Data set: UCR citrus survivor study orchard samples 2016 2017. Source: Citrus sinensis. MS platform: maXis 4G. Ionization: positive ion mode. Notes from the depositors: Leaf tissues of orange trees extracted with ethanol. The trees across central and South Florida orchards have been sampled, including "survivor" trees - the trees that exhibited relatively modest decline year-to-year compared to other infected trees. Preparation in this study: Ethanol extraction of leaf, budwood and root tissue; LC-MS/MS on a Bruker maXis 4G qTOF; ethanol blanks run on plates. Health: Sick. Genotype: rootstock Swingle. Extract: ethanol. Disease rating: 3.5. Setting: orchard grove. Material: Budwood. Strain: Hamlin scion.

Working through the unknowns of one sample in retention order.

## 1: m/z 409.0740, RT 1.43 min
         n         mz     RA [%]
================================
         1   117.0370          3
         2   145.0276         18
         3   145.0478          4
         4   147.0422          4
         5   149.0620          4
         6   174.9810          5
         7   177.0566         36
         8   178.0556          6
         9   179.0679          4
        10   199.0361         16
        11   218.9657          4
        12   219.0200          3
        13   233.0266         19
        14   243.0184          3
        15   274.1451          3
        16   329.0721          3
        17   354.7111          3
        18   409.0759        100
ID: Composition C16H18NaO11+; not identified further. Likely class: Organooxygen compounds. A better scan would help confirm this.
Annotated peaks: 145.0276 = C9H5O2+; 145.0478 = C4H10NaO4+; 147.0422 = C7H8NaO2+; 179.0679 = C8H12NaO3+; 199.0361 = C10H8NaO3+; 233.0266 = C6H10NaO8+ loss of C10H8O3; 409.0759 = C16H18NaO11+ (precursor)

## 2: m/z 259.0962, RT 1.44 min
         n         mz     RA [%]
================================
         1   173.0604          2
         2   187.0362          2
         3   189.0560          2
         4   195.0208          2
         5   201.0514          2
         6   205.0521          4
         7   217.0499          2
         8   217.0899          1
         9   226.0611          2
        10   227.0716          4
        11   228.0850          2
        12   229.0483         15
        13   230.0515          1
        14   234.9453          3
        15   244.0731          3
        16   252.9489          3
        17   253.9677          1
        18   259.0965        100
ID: Ion C15H15O4+, likely [M+H]+ of C15H14O4; structure open.
Structure candidates for C15H14O4 [M+H]+, most likely first: Xanthoxyletin, COc1c2c(cc3oc(=O)ccc13)OC(C)(C)C=C2: 0.06; 5-Methoxyseselin, COc1cc2c(c3oc(=O)ccc13)C=CC(C)(C)O2: 0.06; Alloxanthoxyletin, COc1cc2oc(=O)ccc2c2c1C=CC(C)(C)O2: 0.03; something else: 0.85
Annotated peaks: 173.0604 = C11H9O2+ loss of C4H6O2; 189.0560 = C11H9O3+ loss of C4H6O; 217.0499 = C12H9O4+ loss of C3H6; 227.0716 = C14H11O3+ loss of CH4O; 229.0483 = C13H9O4+ loss of C2H6; 259.0965 = C15H15O4+ (precursor)

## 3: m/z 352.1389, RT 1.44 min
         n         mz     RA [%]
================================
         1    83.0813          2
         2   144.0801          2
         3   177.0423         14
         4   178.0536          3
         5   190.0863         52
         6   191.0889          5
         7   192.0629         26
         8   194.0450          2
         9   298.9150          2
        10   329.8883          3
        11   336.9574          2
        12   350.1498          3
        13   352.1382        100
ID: Best ion formula, uncertain: C17H22NO7+.
Annotated peaks: 144.0801 = C10H10N+; 190.0863 = C11H12NO2+ loss of C6H10O5; 194.0450 = C9H8NO4+ loss of C8H14O3; 352.1382 = C17H22NO7+ (precursor)

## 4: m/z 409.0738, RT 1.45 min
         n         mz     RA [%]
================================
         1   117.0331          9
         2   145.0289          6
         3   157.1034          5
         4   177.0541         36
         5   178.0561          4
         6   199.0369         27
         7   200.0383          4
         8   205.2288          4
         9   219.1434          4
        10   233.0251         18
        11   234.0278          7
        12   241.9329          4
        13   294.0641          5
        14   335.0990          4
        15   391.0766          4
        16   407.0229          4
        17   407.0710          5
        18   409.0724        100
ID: Best ion formula, uncertain: C16H18NaO11+.
Structure candidates for C16H18O11 [M+Na]+, most likely first: O-Feruloylgalactaric acid, COc1cc(C=CC(=O)OC(C(=O)O)C(O)C(O)C(O)C(=O)O)ccc1O: 0.19; something else: 0.81
Annotated peaks: 117.0331 = C8H5O+; 145.0289 = C9H5O2+; 177.0541 = C10H9O3+; 233.0251 = C6H10NaO8+ loss of C10H8O3; 409.0724 = C16H18NaO11+ (precursor)

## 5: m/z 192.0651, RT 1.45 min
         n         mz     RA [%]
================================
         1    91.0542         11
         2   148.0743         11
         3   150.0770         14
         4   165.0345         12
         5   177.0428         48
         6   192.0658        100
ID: Best ion formula, uncertain: C10H10NO3+.
Structure candidates for C10H9NO3 [M+H]+, most likely first: 6-hydroxy-5-methoxy-1H-quinolin-4-one, COc1c(O)ccc2[nH]ccc(=O)c12: 0.05; 6-methoxyisoquinoline-4,5-diol, COc1ccc2cncc(O)c2c1O: 0.05; 8-amino-7-methoxychromen-4-one, COc1ccc2c(=O)ccoc2c1N: 0.04; something else: 0.86
Annotated peaks: 91.0542 = C7H7+ loss of C3H3NO3; 148.0743 = C9H10NO+ loss of CO2; 192.0658 = C10H10NO3+ (precursor)

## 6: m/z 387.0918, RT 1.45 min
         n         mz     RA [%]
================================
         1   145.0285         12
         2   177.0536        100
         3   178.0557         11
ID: Ion C16H19O11+, likely [M+H]+ of C16H18O11; structure open. A better scan would help confirm this.
Structure candidates for C16H18O11 [M+H]+, most likely first: O-Feruloylgalactaric acid, COc1cc(C=CC(=O)OC(C(=O)O)C(O)C(O)C(O)C(=O)O)ccc1O: 0.26; something else: 0.74
Annotated peaks: 145.0285 = C9H5O2+; 177.0536 = C10H9O3+

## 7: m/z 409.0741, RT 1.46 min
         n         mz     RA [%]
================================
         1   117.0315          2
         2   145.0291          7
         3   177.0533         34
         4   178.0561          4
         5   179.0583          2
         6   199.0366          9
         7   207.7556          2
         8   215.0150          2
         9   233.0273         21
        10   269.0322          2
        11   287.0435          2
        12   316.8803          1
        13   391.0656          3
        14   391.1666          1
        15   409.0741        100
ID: Likely O-Feruloylgalactaric acid, COc1cc(C=CC(=O)OC(C(=O)O)C(O)C(O)C(O)C(=O)O)ccc1O (C16H18O11, [M+Na]+). Likely class: Organooxygen compounds.
Structure candidates for C16H18O11 [M+Na]+, most likely first: O-Feruloylgalactaric acid, COc1cc(C=CC(=O)OC(C(=O)O)C(O)C(O)C(O)C(=O)O)ccc1O: 0.81; something else: 0.19
Annotated peaks: 117.0315 = C6H6NaO+; 145.0291 = C9H5O2+; 199.0366 = C10H8NaO3+; 215.0150 = C6H8NaO7+ loss of C10H10O4; 391.0656 = C16H16NaO10+ loss of H2O; 409.0741 = C16H18NaO11+ (precursor)

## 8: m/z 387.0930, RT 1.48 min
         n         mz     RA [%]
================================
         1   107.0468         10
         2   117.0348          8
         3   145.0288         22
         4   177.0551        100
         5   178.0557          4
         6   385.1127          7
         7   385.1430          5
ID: Ion C16H19O11+, likely [M+H]+ of C16H18O11; structure open. A better scan would help confirm this.
Structure candidates for C16H18O11 [M+H]+, most likely first: O-Feruloylgalactaric acid, COc1cc(C=CC(=O)OC(C(=O)O)C(O)C(O)C(O)C(=O)O)ccc1O: 0.26; something else: 0.74
Annotated peaks: 145.0288 = C9H5O2+; 177.0551 = C10H9O3+

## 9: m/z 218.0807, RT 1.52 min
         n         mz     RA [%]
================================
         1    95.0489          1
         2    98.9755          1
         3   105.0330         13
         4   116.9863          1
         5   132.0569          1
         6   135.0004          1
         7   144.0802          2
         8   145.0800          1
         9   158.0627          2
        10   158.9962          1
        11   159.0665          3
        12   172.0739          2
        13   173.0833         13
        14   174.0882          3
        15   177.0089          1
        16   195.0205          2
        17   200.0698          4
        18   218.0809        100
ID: [M+H]+ of C12H11NO3; best candidate, uncertain: 2-(1-methyl-4-oxoquinolin-2-yl)acetic acid, Cn1c(CC(=O)O)cc(=O)c2ccccc21.
Structure candidates for C12H11NO3 [M+H]+, most likely first: 2-(1-methyl-4-oxoquinolin-2-yl)acetic acid, Cn1c(CC(=O)O)cc(=O)c2ccccc21: 0.52; 2-(1-methyl-2-oxoquinolin-4-yl)acetic acid, Cn1c(=O)cc(CC(=O)O)c2ccccc21: 0.06; something else: 0.42
Annotated peaks: 95.0489 = C6H7O+ loss of C6H5NO2; 105.0330 = C7H5O+ loss of C5H7NO2; 144.0802 = C10H10N+ loss of C2H2O3; 172.0739 = C11H10NO+ loss of CH2O2; 200.0698 = C12H10NO2+ loss of H2O; 218.0809 = C12H12NO3+ (precursor)

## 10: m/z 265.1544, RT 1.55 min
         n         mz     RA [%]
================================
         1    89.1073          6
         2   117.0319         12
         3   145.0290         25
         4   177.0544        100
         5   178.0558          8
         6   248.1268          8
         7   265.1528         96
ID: Likely Feruloylputrescine, COc1cc(C=CC(=O)NCCCCN)ccc1O (C14H20N2O3, [M+H]+). Likely class: Cinnamic acids and derivatives. A better scan would help confirm this.
Structure candidates for C14H20N2O3 [M+H]+, most likely first: Feruloylputrescine, COc1cc(C=CC(=O)NCCCCN)ccc1O: 0.74; something else: 0.26
Annotated peaks: 89.1073 = C4H13N2+ loss of C10H8O3; 117.0319 = C8H5O+ loss of C6H16N2O2; 145.0290 = C9H5O2+ loss of C5H16N2O; 177.0544 = C10H9O3+ feruloyl acylium; 248.1268 = C14H18NO3+ loss of NH3; 265.1528 = C14H21N2O3+ (precursor)

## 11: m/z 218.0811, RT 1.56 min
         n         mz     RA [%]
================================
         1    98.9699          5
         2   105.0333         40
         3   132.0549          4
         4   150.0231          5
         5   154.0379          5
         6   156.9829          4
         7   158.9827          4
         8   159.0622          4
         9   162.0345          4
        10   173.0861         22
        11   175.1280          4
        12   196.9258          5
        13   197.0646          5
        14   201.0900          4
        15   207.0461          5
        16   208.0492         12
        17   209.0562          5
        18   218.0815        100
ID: Best ion formula, uncertain: C12H12NO3+.

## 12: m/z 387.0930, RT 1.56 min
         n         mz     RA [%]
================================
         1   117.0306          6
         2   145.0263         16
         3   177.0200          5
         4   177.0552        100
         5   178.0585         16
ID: Ion C16H19O11+, likely [M+H]+ of C16H18O11; structure open. A better scan would help confirm this.
Structure candidates for C16H18O11 [M+H]+, most likely first: O-Feruloylgalactaric acid, COc1cc(C=CC(=O)OC(C(=O)O)C(O)C(O)C(O)C(=O)O)ccc1O: 0.26; something else: 0.74
Annotated peaks: 177.0552 = C10H9O3+

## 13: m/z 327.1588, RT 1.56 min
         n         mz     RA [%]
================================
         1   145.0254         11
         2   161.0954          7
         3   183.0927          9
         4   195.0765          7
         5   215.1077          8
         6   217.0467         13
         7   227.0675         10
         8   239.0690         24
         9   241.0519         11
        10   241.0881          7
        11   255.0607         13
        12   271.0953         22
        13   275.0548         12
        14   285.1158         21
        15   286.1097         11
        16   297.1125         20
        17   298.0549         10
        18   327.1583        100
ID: Ion C20H23O4+, likely [M+H]+ of C20H22O4; structure open.

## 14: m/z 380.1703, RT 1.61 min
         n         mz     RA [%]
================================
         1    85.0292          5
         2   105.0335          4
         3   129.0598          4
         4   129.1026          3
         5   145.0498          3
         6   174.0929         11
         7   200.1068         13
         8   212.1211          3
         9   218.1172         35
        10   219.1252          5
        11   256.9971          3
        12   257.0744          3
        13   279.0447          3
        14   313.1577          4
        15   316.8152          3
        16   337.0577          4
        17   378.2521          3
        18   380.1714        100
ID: Best ion formula, uncertain: C19H26NO7+.
Structure candidates for C19H25NO7 [M+H]+, most likely first: Bruceolline M, CC(C)(O)C(=O)Cc1cn(C2OC(CO)C(O)C(O)C2O)c2ccccc12: 0.13; something else: 0.87
Annotated peaks: 85.0292 = C4H5O2+; 105.0335 = C7H5O+; 145.0498 = C6H9O4+; 200.1068 = C13H14NO+ loss of C6H12O6; 218.1172 = C13H16NO2+ loss of C6H10O5; 380.1714 = C19H26NO7+ (precursor)

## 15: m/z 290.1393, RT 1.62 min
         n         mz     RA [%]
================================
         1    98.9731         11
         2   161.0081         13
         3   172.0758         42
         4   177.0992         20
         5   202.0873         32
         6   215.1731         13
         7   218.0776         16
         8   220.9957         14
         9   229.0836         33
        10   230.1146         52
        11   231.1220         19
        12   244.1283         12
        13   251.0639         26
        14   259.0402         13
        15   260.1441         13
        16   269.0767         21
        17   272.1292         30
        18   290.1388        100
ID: Best ion formula, uncertain: C16H20NO4+.

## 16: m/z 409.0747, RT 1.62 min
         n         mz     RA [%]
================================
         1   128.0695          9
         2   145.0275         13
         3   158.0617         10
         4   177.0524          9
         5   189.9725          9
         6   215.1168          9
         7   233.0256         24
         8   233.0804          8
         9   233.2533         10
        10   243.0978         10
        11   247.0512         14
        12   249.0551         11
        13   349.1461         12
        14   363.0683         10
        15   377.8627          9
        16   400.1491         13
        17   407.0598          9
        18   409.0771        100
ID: Composition C16H18NaO11+; not identified further. A better scan would help confirm this.

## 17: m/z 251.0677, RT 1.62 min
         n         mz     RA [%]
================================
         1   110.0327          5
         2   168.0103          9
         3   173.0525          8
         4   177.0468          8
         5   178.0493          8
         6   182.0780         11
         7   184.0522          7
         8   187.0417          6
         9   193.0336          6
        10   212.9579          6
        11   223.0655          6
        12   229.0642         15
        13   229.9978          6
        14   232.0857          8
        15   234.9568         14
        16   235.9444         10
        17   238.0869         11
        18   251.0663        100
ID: Composition C14H12NaO3+; not identified further. Another ion of the same compound would help confirm this.

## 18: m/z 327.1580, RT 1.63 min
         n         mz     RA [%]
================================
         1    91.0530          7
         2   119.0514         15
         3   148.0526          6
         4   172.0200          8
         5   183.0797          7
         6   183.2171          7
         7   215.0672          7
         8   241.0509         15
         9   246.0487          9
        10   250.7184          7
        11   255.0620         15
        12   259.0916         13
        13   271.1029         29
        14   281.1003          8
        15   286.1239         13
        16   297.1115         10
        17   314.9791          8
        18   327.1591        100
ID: Best ion formula, uncertain: C20H23O4+.

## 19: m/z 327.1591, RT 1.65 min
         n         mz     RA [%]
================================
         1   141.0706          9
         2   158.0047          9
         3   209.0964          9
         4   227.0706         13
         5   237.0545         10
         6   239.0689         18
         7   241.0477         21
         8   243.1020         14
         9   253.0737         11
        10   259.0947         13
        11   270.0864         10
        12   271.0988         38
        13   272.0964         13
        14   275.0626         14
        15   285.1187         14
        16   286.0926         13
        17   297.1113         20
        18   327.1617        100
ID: Composition C20H23O4+; not identified further.

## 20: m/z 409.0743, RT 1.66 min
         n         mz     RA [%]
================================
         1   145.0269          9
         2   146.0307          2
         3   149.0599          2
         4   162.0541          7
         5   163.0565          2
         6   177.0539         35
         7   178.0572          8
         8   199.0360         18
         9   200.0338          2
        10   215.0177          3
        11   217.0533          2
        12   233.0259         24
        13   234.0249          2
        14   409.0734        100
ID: Likely O-Feruloylgalactaric acid, COc1cc(C=CC(=O)OC(C(=O)O)C(O)C(O)C(O)C(=O)O)ccc1O (C16H18O11, [M+Na]+). Likely class: Organooxygen compounds.
Structure candidates for C16H18O11 [M+Na]+, most likely first: O-Feruloylgalactaric acid, COc1cc(C=CC(=O)OC(C(=O)O)C(O)C(O)C(O)C(=O)O)ccc1O: 0.84; something else: 0.16
Annotated peaks: 149.0599 = C9H9O2+; 177.0539 = C10H9O3+ feruloyl acylium; 199.0360 = C10H8NaO3+; 217.0533 = C5H13O9+ loss of C11H5NaO2; 233.0259 = C6H10NaO8+ loss of C10H8O3; 409.0734 = C16H18NaO11+ (precursor)

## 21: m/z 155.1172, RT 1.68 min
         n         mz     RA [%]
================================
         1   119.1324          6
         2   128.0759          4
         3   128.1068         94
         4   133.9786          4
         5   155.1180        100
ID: Best ion formula, uncertain: C8H15N2O+.
Structure candidates for C8H14N2O [M+H]+, most likely first: 2-methyl-2-morpholin-4-ylpropanenitrile, CC(C)(C#N)N1CCOCC1: 0.11; something else: 0.89
Annotated peaks: 128.1068 = C7H14NO+ loss of HCN; 155.1180 = C8H15N2O+ (precursor)

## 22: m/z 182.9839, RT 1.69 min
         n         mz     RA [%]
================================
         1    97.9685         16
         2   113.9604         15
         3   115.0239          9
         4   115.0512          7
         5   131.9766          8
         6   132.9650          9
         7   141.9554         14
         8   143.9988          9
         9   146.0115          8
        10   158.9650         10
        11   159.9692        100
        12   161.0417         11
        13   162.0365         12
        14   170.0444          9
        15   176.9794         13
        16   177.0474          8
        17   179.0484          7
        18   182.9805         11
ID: Likely inorganic or metal-containing ion. A better scan would help confirm this.

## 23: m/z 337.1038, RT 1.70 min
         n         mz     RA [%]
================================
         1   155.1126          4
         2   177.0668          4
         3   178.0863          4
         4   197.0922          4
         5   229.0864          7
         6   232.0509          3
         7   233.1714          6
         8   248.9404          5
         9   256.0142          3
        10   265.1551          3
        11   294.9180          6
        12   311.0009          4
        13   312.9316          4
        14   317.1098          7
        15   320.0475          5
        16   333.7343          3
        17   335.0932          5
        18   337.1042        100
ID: Best ion formula, uncertain: C18H18NaO5+. A better scan would help confirm this.

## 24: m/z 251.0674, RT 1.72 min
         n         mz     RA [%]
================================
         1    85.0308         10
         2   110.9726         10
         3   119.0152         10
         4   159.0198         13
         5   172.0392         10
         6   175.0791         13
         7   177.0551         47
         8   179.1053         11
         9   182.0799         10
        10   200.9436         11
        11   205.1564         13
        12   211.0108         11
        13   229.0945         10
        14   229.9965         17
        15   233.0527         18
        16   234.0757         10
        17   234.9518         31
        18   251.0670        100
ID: Composition C14H12NaO3+; not identified further. Another ion of the same compound would help confirm this.

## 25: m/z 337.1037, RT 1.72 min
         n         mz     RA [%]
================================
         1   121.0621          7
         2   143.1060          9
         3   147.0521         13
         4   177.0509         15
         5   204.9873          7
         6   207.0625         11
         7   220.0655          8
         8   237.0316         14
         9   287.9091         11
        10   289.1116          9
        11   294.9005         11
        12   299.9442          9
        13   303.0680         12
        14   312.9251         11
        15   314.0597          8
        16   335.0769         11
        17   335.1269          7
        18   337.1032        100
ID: Best ion formula, uncertain: C18H18NaO5+. A better scan would help confirm this.
